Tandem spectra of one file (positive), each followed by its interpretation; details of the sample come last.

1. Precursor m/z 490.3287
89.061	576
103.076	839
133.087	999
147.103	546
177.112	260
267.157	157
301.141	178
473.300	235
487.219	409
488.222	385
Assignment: Tentatively COCCOCCOCCOCCOCCOCCOCCOCCOCCOCCO (C21H44O11, [M+NH4]+). Class: Organooxygen compounds. Estimated probability 0.52. It comes off at 3.4 min.
Candidates for C21H44O11 [M+NH4]+, with the chance of each: COCCOCCOCCOCCOCCOCCOCCOCCOCCOCCO, p=52%; something else, p=48%
Annotated peaks: 89.061: C4H9O2+; 103.076: C5H11O2+; 133.087: C6H13O3+; 147.103: C7H15O3+; 177.112: C8H17O4+; 267.157: C15H23O4+; 473.300: C21H45O11+ (loss of NH3)

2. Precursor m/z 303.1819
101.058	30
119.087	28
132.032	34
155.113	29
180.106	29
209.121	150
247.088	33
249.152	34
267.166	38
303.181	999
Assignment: Precursor loses 3 H2O to 249.152. No confident formula. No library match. It comes off at 3.5 min.

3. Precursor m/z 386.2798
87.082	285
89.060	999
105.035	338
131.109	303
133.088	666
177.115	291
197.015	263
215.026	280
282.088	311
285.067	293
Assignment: Low-mass fragments fit 131.109 C7H15O2+, 89.060 C4H9O2+. Commonly read as 89.060 (polyethylene glycol unit), though other structures fit. No confident formula. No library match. It comes off at 3.7 min.

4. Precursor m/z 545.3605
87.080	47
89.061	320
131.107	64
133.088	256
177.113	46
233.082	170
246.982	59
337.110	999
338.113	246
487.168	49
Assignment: Tentative composition C25H53O12+. This ion alone may not settle the call. Much of the strong signal is not assigned to this ion. It comes off at 4.1 min.

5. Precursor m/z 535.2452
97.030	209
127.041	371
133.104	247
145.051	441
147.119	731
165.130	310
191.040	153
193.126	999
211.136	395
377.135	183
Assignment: The ion is C24H39O13+. Estimated probability 0.99. It comes off at 4.3 min.
Annotated peaks: 97.030: C5H5O2+; 127.041: C6H7O3+; 145.051: C6H9O4+; 147.119: C11H15+; 165.130: C11H17O+

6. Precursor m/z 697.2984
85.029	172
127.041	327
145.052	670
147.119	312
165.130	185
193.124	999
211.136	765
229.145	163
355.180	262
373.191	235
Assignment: Precursor loses C12H20O10 to 373.191. Low-mass fragments fit 165.130 C11H17O+, 85.029 C4H5O2+. No confident formula. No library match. It comes off at 4.3 min.

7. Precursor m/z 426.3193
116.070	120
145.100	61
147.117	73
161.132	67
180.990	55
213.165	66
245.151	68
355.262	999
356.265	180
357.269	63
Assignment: Tentative composition C24H44NO5+. Class: Steroids and steroid derivatives. This scan alone may not settle the call. Estimated probability 0.89. It comes off at 5.2 min.
Annotated peaks: 145.100: C11H13+; 147.117: C11H15+; 161.132: C12H17+; 213.165: C16H21+; 355.262: C24H35O2+ (loss of H9NO3)

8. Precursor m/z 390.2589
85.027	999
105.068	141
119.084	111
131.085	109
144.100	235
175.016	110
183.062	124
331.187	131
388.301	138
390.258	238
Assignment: Tentative composition C23H36NO4+. Estimated probability 0.78. It comes off at 5.7 min.
Annotated peaks: 85.027: C4H5O2+; 119.084: C9H11+; 131.085: C10H11+

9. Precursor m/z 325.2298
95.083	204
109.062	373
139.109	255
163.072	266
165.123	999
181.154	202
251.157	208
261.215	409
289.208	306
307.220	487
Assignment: Precursor loses H2O to 307.220, 2 H2O to 289.208, CH2O2 + H2O to 261.215. No confident formula. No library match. It comes off at 6.3 min.

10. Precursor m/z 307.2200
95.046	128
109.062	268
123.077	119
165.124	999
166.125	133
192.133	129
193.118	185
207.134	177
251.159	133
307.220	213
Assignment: Precursor loses C4H8 to 251.159. Candidate ion formulas, none certain: C14H31N2O5+ (78% of fragment height). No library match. It comes off at 6.4 min.

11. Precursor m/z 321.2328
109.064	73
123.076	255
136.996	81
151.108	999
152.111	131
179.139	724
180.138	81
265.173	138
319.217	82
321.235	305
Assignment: Precursor loses C4H8 to 265.173. Candidate ion formulas, none certain: C15H34N2O3P+ (68% of fragment height). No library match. It comes off at 6.6 min.

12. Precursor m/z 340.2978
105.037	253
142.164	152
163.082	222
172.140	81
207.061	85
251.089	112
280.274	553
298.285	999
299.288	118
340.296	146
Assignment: Precursor loses C2H2O to 298.285. Candidate ion formulas, none certain: C19H38N3O2+ (33% of fragment height). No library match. It comes off at 7.5 min.

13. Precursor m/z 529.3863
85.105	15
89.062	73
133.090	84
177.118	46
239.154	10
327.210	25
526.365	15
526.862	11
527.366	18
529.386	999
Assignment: Low-mass fragments fit 89.062 C4H9O2+. Commonly read as 89.062 (polyethylene glycol unit), though other structures fit. No confident formula. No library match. It comes off at 7.7 min.

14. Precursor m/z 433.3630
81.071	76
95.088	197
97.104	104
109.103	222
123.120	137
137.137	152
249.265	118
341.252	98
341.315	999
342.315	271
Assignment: Low-mass fragments fit 109.103 C8H13+, 81.071 C6H9+. No confident formula. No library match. It comes off at 8.1 min.

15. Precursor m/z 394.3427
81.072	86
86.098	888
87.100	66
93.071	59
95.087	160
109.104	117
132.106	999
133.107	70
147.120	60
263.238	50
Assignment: Low-mass fragments fit 95.087 C7H11+, 93.071 C7H9+, 86.098 C5H12N+, 81.072 C6H9+. Commonly read as 86.098 (leucine or isoleucine immonium), though other structures fit. No confident formula. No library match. It comes off at 8.1 min.

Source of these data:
Sample origin: Homo sapiens
Instrument: maXis
Preparation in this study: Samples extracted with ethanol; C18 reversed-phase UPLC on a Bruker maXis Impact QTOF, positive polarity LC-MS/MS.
Method: C18 RP-UPLC maXis Impact positive mode
Clinical group: healthy late preterm infant
Material: feces
Accession: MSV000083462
